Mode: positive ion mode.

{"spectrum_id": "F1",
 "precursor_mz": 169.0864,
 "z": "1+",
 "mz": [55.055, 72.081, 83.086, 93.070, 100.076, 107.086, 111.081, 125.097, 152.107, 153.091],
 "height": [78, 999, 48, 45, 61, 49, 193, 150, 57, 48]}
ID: Composition C9H13O3+; not identified further. A better scan would help confirm this. Much of the strong signal is not assigned to this ion. RT 2.1 min.

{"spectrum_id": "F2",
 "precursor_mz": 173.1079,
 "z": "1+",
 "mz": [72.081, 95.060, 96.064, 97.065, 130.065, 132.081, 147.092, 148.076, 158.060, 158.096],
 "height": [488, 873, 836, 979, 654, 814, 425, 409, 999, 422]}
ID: Ion formula probably C11H13N2+. A better scan would help confirm this. Much of the strong signal is not assigned to this ion. RT 2.1 min.

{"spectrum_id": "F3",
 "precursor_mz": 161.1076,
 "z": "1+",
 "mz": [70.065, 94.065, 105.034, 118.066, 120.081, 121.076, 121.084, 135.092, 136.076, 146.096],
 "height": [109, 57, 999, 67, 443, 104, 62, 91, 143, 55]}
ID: Main product ions: 120.081 C8H10N+, 70.065 C4H8N+. Ion formula probably C10H13N2+. Much of the strong signal is not assigned to this ion. RT 2.2 min.

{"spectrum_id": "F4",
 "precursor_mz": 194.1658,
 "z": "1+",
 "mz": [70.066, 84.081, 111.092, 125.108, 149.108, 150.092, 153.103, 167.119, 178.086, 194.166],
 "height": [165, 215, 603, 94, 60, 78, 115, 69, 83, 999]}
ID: Ion formula probably C11H20N3+. RT 2.1 min.

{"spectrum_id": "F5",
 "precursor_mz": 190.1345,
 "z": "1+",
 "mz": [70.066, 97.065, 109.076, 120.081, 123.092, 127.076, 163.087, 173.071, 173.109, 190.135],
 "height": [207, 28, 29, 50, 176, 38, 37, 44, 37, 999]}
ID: C11H16N3+; most likely C11H15N3 as [M+H]+. No structure assigned. A better scan would help confirm this. RT 2.1 min.

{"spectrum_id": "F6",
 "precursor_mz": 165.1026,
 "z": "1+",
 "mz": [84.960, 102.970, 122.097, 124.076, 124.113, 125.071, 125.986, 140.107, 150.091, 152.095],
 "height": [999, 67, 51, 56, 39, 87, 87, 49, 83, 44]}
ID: Ion formula probably C9H13N2O+. A better scan would help confirm this. Much of the strong signal is not assigned to this ion. RT 2.2 min.

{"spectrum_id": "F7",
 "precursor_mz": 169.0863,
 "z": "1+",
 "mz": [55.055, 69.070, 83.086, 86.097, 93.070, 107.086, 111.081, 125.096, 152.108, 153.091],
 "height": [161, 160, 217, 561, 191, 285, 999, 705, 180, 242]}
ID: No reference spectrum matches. No confident formula. Losses from the precursor: CO2 to 125.096, C3H2O3 to 83.086. Fragments with one fitting formula: 125.096 C8H13O+, 111.081 C7H11O+, 107.086 C8H11+, 93.070 C7H9+, 83.086 C6H11+, 69.070 C5H9+, 55.055 C4H7+. RT 2.2 min.

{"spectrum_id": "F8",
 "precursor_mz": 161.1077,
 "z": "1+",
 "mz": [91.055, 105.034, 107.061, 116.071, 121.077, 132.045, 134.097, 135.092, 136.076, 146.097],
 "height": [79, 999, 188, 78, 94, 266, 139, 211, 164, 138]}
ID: Ion formula probably C10H13N2+. A better scan would help confirm this. Much of the strong signal is not assigned to this ion. RT 2.1 min.

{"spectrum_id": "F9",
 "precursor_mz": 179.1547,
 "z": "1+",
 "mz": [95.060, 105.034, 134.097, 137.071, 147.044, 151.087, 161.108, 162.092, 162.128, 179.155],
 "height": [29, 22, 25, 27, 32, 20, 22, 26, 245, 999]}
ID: Ion formula probably C11H19N2+. RT 2.2 min.

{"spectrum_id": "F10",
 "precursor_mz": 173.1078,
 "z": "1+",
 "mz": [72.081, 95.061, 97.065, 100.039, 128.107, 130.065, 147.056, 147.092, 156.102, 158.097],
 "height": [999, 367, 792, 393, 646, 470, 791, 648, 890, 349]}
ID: Composition C11H13N2+; not identified further. A better scan would help confirm this. Much of the strong signal is not assigned to this ion. RT 2.0 min.

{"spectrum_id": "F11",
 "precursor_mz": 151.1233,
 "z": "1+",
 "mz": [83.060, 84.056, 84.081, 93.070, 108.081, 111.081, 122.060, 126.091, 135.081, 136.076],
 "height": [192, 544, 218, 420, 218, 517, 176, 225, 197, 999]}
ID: Composition C9H15N2+; not identified further. A better scan would help confirm this. Much of the strong signal is not assigned to this ion. RT 2.1 min.

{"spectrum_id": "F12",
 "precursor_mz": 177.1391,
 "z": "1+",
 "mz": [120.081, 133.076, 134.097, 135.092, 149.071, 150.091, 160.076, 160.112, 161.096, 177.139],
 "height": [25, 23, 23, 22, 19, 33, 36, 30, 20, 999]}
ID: C11H17N2+; most likely C11H16N2 as [M+H]+. No structure assigned. RT 2.2 min.

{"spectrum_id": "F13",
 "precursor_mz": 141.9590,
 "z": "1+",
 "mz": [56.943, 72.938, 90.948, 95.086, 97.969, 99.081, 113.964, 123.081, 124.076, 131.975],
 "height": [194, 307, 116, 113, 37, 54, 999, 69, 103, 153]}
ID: Probably not a sample metabolite as such: iron adduct ion, FeC3H4NO2+. RT 2.1 min.

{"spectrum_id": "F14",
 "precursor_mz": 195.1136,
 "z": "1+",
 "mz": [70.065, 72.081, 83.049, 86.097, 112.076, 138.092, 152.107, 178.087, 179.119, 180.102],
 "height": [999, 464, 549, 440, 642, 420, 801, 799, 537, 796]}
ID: C10H15N2O2+; most likely C10H14N2O2 as [M+H]+. No structure assigned. RT 2.1 min.

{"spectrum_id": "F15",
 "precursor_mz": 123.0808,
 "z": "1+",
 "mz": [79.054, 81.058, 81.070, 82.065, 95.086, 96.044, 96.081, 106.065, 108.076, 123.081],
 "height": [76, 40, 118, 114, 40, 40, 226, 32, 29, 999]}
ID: Assigned ions: 95.086 C7H11+, 81.070 C6H9+, 79.054 C6H7+. C8H11O+; most likely C8H10O as [M+H]+. No structure assigned. RT 2.2 min.

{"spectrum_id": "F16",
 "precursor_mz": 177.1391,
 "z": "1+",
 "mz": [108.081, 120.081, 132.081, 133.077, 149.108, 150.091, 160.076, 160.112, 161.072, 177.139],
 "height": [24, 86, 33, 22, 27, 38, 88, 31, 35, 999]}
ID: Ion formula probably C11H17N2+. RT 2.1 min.

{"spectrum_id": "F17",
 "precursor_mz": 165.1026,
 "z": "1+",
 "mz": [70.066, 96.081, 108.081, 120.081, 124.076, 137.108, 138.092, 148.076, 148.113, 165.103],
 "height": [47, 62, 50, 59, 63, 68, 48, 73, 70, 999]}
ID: Ion formula probably C9H13N2O+. RT 2.1 min.

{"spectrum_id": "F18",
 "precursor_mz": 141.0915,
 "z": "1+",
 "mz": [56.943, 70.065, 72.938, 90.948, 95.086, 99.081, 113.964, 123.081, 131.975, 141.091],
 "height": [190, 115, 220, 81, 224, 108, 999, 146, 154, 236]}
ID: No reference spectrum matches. No confident formula. Losses from the precursor: H2O to 123.081, C2H2O to 99.081, CH2O2 to 95.086. Fragments with one fitting formula: 123.081 C8H11O+, 99.081 C6H11O+, 95.086 C7H11+, 70.065 C4H8N+. RT 2.1 min.

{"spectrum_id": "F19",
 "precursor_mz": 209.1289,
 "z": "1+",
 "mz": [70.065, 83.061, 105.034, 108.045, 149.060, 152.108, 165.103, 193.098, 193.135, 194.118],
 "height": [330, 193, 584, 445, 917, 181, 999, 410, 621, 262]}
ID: Composition C11H17N2O2+; not identified further. A better scan would help confirm this. RT 2.1 min.

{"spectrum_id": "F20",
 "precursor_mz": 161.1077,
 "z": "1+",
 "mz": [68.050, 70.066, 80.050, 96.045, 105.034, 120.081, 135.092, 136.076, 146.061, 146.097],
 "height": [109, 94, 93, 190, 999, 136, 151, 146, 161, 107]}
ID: Ion formula probably C10H13N2+. Much of the strong signal is not assigned to this ion. RT 2.0 min.

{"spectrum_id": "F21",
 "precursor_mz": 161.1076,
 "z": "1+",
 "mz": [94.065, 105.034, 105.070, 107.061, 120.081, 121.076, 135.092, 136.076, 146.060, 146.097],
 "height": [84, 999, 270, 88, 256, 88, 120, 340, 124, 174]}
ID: Ion formula probably C10H13N2+. A better scan would help confirm this. Much of the strong signal is not assigned to this ion. RT 2.2 min.

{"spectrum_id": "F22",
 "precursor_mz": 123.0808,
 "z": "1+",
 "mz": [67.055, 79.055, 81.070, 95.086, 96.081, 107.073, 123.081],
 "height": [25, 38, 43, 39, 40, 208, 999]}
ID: C8H11O+; most likely C8H10O as [M+H]+. No structure assigned. RT 2.2 min.

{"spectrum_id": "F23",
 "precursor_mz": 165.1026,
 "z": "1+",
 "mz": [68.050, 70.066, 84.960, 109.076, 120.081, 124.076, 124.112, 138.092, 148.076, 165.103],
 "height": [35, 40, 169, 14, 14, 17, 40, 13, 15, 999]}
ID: Ion formula probably C9H13N2O+. RT 2.2 min.

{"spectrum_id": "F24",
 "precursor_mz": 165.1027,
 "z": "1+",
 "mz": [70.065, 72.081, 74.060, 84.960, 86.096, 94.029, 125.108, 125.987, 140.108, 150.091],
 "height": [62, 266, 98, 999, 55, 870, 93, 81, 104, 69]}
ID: Ion formula probably C9H13N2O+. RT 2.1 min.

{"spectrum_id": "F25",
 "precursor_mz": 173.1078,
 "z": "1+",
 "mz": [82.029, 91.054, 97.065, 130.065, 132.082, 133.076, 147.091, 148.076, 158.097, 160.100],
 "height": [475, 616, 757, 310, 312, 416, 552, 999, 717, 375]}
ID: Ion formula probably C11H13N2+. A better scan would help confirm this. RT 2.2 min.

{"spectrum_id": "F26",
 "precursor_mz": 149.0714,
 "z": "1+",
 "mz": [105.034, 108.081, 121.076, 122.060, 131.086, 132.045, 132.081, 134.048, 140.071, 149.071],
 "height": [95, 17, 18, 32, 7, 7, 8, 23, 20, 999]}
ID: Peaks explained: 132.045 C8H6NO+, 122.060 C7H8NO+, 121.076 C7H9N2+, 105.034 C7H5O+. C8H9N2O+; most likely C8H8N2O as [M+H]+. No structure assigned. RT 2.0 min.

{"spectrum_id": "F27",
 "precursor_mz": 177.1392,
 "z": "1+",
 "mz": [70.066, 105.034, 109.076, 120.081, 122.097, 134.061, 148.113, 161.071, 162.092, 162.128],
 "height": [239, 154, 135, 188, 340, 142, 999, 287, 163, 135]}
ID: Fragments: 148.113 C10H14N+, 122.097 C8H12N+, 70.066 C4H8N+. Ion formula probably C11H17N2+. RT 2.1 min.

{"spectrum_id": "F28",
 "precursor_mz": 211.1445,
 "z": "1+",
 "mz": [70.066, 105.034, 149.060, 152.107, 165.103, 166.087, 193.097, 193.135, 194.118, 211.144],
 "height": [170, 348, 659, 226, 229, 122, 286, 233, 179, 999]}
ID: Composition C11H19N2O2+; not identified further. RT 2.2 min.

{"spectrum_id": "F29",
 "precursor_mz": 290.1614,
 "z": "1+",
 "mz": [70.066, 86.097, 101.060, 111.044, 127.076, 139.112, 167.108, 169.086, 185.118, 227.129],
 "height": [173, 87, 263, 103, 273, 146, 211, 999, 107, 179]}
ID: C13H24NO6+; most likely C13H20O6 as [M+NH4]+. No structure assigned. RT 2.1 min.
Possible structures for C13H20O6 [M+NH4]+ (probability): 6,8-dioxotridecanedioic acid, O=C(O)CCCCC(=O)CC(=O)CCCCC(=O)O: 5%; CCC1CC(=O)OC(C)CC(=O)OC(C)CC(=O)O1: 3%; CC(C)(CC(=O)CC(=O)CC(C)(C)C(=O)O)C(=O)O (in silico): 3%; none of these: 89%

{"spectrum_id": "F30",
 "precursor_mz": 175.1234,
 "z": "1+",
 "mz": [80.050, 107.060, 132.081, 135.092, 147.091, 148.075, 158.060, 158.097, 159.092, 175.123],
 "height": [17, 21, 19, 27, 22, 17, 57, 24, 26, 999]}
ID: Fragments: 159.092 C10H11N2+, 158.097 C11H12N+, 147.091 C9H11N2+, 135.092 C8H11N2+, 132.081 C9H10N+, 107.060 C6H7N2+. Ion formula probably C11H15N2+. RT 2.2 min.
Possible structures for C11H14N2 [M+H]+ (probability): 1,2,3,5,6,7-hexahydrodicyclopenta[b,e]pyridin-8-amine, Nc1c2c(nc3c1CCC3)CCC2: 17%; CC1C=CCC(c2ccccn2)N1: 7%; 2,5,6,7,8,9-hexahydro-1H-pyrido[2,3-b]indole, C1=Cc2c([nH]c3c2CCCC3)NC1: 4%; none of these: 72%

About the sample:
Sample origin: Homo sapiens
Instrument: Q Exactive
Study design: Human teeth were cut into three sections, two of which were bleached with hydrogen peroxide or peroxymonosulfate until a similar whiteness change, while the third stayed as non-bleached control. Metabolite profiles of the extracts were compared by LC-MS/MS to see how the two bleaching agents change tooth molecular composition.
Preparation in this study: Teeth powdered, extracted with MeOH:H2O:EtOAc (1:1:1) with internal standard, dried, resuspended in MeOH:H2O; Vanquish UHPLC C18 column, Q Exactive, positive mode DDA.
Treatment: hydrogen peroxide bleaching
Material: tooth crown (enamel and dentin)
Method: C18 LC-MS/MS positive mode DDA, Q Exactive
Title: phase 3 300 human teeth samples
MassIVE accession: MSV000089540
